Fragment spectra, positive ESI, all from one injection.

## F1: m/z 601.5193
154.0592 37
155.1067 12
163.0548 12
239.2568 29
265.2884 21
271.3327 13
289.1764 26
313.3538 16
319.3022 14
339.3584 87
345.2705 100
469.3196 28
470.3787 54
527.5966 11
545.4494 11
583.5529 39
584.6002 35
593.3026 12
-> Ion formula probably C39H69O4+. This scan alone may not settle the call. Some main peaks are unassigned, so the spectrum may be mixed. tR 45.3 min.

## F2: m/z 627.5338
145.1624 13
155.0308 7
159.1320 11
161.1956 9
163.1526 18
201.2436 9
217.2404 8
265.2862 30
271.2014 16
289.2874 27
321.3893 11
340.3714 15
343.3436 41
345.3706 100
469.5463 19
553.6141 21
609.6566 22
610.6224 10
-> Ion formula probably C41H71O4+. This scan alone may not settle the call. Some main peaks are unassigned, so the spectrum may be mixed. tR 46.0 min.

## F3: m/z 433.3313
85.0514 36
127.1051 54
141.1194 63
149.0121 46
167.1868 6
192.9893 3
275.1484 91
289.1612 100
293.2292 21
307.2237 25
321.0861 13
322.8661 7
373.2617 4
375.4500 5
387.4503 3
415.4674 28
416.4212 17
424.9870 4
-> Ion formula probably C27H45O4+. This scan alone may not settle the call. Some main peaks are unassigned, so the spectrum may be mixed. tR 46.1 min.

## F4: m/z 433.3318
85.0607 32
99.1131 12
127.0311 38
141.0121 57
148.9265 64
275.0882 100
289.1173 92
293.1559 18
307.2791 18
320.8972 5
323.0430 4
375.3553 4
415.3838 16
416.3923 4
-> Ion formula probably C27H45O4+. This scan alone may not settle the call. Some main peaks are unassigned, so the spectrum may be mixed. tR 44.9 min.

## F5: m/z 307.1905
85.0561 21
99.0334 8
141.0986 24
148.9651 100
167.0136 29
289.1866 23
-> The ion is C18H27O4+. This scan alone may not settle the call. Some main peaks are unassigned, so the spectrum may be mixed. tR 45.1 min.

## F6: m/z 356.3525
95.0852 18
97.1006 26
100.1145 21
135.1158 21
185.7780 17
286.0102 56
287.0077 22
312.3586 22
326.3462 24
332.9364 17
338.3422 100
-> Ion C22H46NO2+, likely [M+H]+ of C22H45NO2; structure open. tR 44.3 min.

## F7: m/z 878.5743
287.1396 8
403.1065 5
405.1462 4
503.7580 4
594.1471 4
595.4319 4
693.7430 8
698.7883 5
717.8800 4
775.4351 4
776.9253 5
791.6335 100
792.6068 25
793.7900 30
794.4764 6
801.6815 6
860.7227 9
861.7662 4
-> The ion is C45H85NO13P+. This ion alone may not settle the call. Some main peaks are unassigned, so the spectrum may be mixed. tR 45.5 min.

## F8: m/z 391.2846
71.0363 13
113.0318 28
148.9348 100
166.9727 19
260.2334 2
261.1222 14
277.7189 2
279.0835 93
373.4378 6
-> Ion formula probably C24H39O4+. This scan alone may not settle the call. Some main peaks are unassigned, so the spectrum may be mixed. tR 45.3 min.

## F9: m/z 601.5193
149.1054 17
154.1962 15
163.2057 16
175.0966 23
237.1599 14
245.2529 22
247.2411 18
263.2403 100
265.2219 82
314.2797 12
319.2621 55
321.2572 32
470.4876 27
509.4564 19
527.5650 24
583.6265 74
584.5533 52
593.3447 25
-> Ion formula probably C39H69O4+. Some main peaks are unassigned, so the spectrum may be mixed. tR 44.1 min.

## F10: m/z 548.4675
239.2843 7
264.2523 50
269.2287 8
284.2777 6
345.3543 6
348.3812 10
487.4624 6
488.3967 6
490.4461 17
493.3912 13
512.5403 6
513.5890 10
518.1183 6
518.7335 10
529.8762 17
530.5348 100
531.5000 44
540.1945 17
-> The ion is C34H62NO4+. This scan alone may not settle the call. Some main peaks are unassigned, so the spectrum may be mixed. tR 45.9 min.

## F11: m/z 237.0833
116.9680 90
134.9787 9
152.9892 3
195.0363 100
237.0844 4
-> Probably not a sample metabolite as such: calcium adduct ion, CaC8H21O3S+. tR 45.6 min.

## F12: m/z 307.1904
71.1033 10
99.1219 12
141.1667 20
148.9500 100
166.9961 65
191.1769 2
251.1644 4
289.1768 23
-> The ion is C18H27O4+. This scan alone may not settle the call. Some main peaks are unassigned, so the spectrum may be mixed. tR 44.1 min.

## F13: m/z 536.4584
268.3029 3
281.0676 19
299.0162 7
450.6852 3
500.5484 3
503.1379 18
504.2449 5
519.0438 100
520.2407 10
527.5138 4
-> Likely siloxane background ion. This scan alone may not settle the call. tR 45.2 min.

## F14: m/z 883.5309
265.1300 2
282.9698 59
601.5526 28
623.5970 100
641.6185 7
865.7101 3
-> Ion C45H81NaO13P+, likely [M+Na]+ of C45H81O13P; structure open. This scan alone may not settle the call. tR 45.5 min.
Peak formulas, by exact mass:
  623.5970 C40H79O4+

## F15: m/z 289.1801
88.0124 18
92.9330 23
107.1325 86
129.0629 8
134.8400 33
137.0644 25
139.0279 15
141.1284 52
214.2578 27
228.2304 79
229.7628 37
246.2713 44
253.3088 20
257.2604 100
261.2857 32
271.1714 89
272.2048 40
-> Ion formula probably C18H25O3+. This ion alone may not settle the call. Some main peaks are unassigned, so the spectrum may be mixed. tR 45.4 min.

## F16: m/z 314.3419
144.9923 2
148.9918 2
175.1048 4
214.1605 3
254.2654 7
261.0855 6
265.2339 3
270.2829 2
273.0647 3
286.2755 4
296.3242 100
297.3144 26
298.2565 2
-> Ion formula probably C20H44NO+. Some main peaks are unassigned, so the spectrum may be mixed. tR 45.1 min.

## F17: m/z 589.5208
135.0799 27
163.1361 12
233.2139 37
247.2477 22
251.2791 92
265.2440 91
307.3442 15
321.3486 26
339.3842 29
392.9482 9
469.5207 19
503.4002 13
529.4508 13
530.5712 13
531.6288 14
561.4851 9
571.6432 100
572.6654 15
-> The ion is C38H69O4+. This scan alone may not settle the call. Some main peaks are unassigned, so the spectrum may be mixed. tR 45.7 min.

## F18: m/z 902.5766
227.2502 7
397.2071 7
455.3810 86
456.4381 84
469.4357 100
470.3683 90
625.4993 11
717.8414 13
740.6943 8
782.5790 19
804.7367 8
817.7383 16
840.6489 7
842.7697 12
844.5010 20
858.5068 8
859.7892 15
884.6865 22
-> The ion is C47H85NO13P+. This ion alone may not settle the call. tR 44.4 min.

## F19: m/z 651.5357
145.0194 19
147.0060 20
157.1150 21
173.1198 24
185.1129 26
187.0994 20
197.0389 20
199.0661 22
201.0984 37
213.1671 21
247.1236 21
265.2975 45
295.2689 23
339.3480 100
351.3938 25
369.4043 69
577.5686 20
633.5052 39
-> The ion is C43H71O4+. This scan alone may not settle the call. Some main peaks are unassigned, so the spectrum may be mixed. tR 44.5 min.

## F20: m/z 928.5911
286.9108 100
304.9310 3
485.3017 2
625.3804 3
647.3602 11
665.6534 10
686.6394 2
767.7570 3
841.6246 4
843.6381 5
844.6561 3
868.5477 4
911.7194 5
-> Ion formula probably C49H87NO13P+. Some main peaks are unassigned, so the spectrum may be mixed. tR 44.6 min.

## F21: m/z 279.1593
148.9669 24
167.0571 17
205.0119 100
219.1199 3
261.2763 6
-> The ion is C16H23O4+. This scan alone may not settle the call. Some main peaks are unassigned, so the spectrum may be mixed. tR 44.9 min.

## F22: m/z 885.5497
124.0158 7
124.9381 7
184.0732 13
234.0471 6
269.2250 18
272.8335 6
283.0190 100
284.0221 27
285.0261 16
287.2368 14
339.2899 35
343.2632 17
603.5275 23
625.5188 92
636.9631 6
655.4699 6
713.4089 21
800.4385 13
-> Ion formula probably C47H82O13P+. tR 44.4 min.

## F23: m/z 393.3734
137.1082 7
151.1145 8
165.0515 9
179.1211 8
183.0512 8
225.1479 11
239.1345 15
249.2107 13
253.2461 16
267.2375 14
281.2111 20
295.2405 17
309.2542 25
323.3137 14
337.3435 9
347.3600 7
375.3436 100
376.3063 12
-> Ion formula probably C26H49O2+. This scan alone may not settle the call. Some main peaks are unassigned, so the spectrum may be mixed. tR 44.7 min.

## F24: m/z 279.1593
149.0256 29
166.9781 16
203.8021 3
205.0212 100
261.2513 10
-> Ion formula probably C16H23O4+. Some main peaks are unassigned, so the spectrum may be mixed. tR 46.0 min.

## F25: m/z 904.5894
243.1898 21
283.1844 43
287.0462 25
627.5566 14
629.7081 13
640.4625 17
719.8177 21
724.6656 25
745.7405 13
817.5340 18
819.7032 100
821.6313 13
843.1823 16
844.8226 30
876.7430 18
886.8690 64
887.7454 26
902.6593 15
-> Ion formula probably C47H87NO13P+. This scan alone may not settle the call. Some main peaks are unassigned, so the spectrum may be mixed. tR 46.3 min.

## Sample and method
Species: Homo sapiens
Instrument: LTQ Orbitrap Velos
Sample metadata: time: 24 h; method: lipidomics LC-MS/MS, positive mode, HSS T3, LTQ Orbitrap Velos; material: primary lung fibroblasts; treatment: icMERS-CoV infection
Dataset: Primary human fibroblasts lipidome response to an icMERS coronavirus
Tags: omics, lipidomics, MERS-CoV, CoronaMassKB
